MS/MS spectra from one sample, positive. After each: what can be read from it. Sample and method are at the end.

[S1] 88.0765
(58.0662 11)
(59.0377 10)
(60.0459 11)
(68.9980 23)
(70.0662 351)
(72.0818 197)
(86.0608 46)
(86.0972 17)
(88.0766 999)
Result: Neutral losses: H2O to 70.0662. Small ions: 86.0608 C4H8NO+, 72.0818 C4H10N+, 70.0662 C4H8N+. Commonly read as 70.0662 (proline immonium), though other structures fit. RT = 1.1 min

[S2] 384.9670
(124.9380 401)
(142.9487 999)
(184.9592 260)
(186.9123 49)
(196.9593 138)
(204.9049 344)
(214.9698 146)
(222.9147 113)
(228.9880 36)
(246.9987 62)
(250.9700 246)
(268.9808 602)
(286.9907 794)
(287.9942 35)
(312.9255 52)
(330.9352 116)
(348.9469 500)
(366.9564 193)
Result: Reads as inorganic or metal-containing ion. RT = 1.1 min

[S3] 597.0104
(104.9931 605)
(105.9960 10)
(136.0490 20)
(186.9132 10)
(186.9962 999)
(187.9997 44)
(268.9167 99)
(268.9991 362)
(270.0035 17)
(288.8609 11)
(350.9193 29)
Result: Reads as salt cluster ion (C14H21O14Na8+). RT = 1.2 min

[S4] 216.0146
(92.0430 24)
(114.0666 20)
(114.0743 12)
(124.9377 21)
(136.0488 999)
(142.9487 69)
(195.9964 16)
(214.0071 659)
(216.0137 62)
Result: Tentative composition C4H8N3NaO4P+. RT = 1.2 min.
Peak formulas, by exact mass: 136.0488: C4H7N3NaO+ loss of HPO3
Structure candidates for C4H8N3O4P [M+Na]+, most likely first: Phosphocreatinine, CN1CC(=O)NC1=NP(=O)(O)O, p=50%; other, p=50%

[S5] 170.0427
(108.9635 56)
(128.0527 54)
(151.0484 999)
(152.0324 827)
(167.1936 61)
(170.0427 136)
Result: Tentative composition C5H9NNaO4+. Much of the strong signal is not assigned to this ion. RT = 1.2 min

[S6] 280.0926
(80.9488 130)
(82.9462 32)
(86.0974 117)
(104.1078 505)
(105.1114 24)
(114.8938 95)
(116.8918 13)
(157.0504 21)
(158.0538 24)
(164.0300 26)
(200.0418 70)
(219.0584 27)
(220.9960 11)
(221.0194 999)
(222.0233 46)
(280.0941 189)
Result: [M+Na]+ of C8H20NO6P, probably Glycero-3-phosphocholine, C[N+](C)(C)CCOP(=O)([O-])OCC(O)CO. Class: Glycerophospholipids. RT = 1.3 min.
Peak formulas, by exact mass: 280.0941: C8H20NNaO6P+ precursor; 221.0194: C5H11NaO6P+ from *CCOP(=O)([O-])OCC(O)CO; 104.1078: C5H14NO+ choline; 86.0974: C5H12N+ loss of C3H8NaO6P
Structure candidates for C8H20NO6P [M+Na]+, most likely first: Glycero-3-phosphocholine, C[N+](C)(C)CCOP(=O)([O-])OCC(O)CO, p=84%; beta-glycerylphosphocholine, C[N+](C)(C)CCOP(=O)([O-])OC(CO)CO, p=3%; other, p=13%

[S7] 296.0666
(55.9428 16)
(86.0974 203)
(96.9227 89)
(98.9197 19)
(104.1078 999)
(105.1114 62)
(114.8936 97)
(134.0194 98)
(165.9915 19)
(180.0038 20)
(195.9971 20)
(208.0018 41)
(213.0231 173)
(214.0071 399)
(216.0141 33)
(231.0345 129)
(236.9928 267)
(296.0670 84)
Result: Small ions: 104.1078 C5H14NO+, 86.0974 C5H12N+. Commonly read as 104.1078 (choline), 86.0974 (leucine or isoleucine immonium), though other structures fit. RT = 1.3 min

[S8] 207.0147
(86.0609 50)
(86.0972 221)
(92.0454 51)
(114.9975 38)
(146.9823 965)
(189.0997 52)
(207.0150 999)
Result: No confident match or formula. RT = 1.3 min

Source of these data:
Organism or sample type: Homo sapiens
Instrument: Q Exactive
Study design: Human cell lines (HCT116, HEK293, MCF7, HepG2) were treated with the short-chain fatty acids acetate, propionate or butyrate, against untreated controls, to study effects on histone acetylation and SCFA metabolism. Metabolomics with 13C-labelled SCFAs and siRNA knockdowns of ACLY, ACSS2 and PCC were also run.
Material: cultured cells
Project: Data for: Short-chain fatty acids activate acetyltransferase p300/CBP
